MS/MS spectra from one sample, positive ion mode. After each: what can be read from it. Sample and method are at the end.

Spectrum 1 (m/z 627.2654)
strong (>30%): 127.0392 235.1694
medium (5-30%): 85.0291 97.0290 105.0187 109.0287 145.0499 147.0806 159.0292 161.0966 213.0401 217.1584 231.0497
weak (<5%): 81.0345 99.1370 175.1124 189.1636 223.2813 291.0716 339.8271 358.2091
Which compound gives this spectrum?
Likely formula C30H42O14 ([M+H]+, ion C30H43O14+). (p = 0.87). tR 5.8 min.
Peak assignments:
- 85.0291: C4H5O2+
- 97.0290: C5H5O2+
- 105.0187: C3H5O4+
- 109.0287: C6H5O2+
- 127.0392: C6H7O3+
- 145.0499: C6H9O4+
- 147.0806: C10H11O+
- 159.0292: C6H7O5+
- 161.0966: C11H13O+
- 189.1636: C14H21+
- 213.0401: C9H9O6+
- 217.1584: C15H21O+
- 231.0497: C9H11O7+
- 235.1694: C15H23O2+

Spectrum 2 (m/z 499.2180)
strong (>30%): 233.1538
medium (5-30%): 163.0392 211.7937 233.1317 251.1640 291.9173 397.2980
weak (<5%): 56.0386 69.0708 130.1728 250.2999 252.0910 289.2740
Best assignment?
Best ion formula, uncertain: C24H35O11+. (p = 0.79). tR 6.3 min.
Peak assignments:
- 69.0708: C5H9+
- 163.0392: C9H7O3+
- 233.1317: C18H17+
- 233.1538: C15H21O2+
- 251.1640: C15H23O3+

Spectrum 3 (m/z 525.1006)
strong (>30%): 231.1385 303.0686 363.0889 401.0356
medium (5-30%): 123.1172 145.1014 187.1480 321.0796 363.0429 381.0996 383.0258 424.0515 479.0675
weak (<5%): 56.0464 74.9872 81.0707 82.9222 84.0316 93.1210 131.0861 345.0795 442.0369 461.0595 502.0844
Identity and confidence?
Low-mass fragments fit 145.1014 C11H13+, 123.1172 C9H15+. Formula: undetermined. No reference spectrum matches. tR 6.3 min.

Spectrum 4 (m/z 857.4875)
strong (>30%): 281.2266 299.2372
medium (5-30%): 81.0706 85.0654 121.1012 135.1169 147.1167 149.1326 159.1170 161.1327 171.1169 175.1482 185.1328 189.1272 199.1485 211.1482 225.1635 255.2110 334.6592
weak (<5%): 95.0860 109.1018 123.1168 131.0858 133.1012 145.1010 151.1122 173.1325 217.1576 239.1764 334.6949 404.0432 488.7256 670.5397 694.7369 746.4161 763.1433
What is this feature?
Likely formula C44H72O16 ([M+H]+, ion C44H73O16+). A better scan would help confirm this. (p = 0.85). tR 6.9 min.
Peak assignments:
- 81.0706: C6H9+
- 85.0654: C5H9O+
- 121.1012: C9H13+
- 123.1168: C9H15+
- 131.0858: C10H11+
- 135.1169: C10H15+
- 147.1167: C11H15+
- 149.1326: C11H17+
- 159.1170: C12H15+
- 161.1327: C12H17+
- 171.1169: C13H15+
- 173.1325: C13H17+
- 175.1482: C13H19+
- 185.1328: C14H17+
- 189.1272: C13H17O+
- 199.1485: C15H19+
- 211.1482: C16H19+
- 225.1635: C17H21+
- 255.2110: C19H27+
- 281.2266: C21H29+
- 299.2372: C21H31O+

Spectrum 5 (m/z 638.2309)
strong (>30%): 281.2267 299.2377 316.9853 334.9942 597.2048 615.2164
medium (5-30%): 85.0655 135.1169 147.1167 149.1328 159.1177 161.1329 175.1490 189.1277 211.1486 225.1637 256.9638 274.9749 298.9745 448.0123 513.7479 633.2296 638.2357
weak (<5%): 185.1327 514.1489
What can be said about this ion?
Low-mass fragments fit 161.1329 C12H17+, 159.1177 C12H15+, 149.1328 C11H17+, 147.1167 C11H15+, 135.1169 C10H15+, 85.0655 C5H9O+. Formula: undetermined. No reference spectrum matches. tR 7.0 min.

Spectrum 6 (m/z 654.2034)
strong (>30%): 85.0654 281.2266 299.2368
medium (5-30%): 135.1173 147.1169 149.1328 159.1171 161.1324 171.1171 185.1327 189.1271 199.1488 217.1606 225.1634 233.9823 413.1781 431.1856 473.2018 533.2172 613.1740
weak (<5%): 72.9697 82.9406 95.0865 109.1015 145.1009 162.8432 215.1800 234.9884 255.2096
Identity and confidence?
Low-mass fragments fit 171.1171 C13H15+, 161.1324 C12H17+, 159.1171 C12H15+, 149.1328 C11H17+, 147.1169 C11H15+, 135.1173 C10H15+, 85.0654 C5H9O+. Formula: undetermined. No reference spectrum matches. tR 7.0 min.

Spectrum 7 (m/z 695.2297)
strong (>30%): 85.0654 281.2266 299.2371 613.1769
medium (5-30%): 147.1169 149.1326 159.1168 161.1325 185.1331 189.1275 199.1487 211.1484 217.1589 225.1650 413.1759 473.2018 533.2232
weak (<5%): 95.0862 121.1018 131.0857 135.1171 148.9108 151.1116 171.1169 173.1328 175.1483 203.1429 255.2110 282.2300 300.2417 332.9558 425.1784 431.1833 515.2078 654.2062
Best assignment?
Low-mass fragments fit 161.1325 C12H17+, 159.1168 C12H15+, 149.1326 C11H17+, 147.1169 C11H15+, 85.0654 C5H9O+. Formula candidates: C31H39N2O16+ (score 0.16, explains 100%). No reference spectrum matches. tR 7.0 min.

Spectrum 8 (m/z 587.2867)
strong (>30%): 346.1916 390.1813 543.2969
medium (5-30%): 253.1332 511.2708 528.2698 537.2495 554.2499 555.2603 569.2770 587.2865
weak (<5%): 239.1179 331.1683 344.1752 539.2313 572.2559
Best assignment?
Likely formula C33H38N4O6 ([M+H]+, ion C33H39N4O6+). Likely class: Tetrapyrroles and derivatives. (p = 0.85). tR 7.7 min.
Peak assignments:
- 253.1332: C16H17N2O+
- 346.1916: C22H24N3O+
- 390.1813: C23H24N3O3+
- 511.2708: C31H35N4O3+
- 537.2495: C32H33N4O4+
- 543.2969: C32H39N4O4+
- 555.2603: C32H35N4O5+
- 569.2770: C33H37N4O5+
- 587.2865: C33H39N4O6+ precursor

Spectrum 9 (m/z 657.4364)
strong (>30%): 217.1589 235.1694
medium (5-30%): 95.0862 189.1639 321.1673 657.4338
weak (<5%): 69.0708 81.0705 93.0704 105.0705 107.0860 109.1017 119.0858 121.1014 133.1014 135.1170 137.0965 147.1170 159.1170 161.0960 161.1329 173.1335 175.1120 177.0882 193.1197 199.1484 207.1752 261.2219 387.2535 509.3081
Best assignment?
Low-mass fragments fit 95.0862 C7H11+. Formula candidates: C37H62NaO8+ (score 0.10, explains 100%). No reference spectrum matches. tR 8.4 min.

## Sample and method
Species: Petasites hybridus
Acquired on: Orbitrap Fusion
Run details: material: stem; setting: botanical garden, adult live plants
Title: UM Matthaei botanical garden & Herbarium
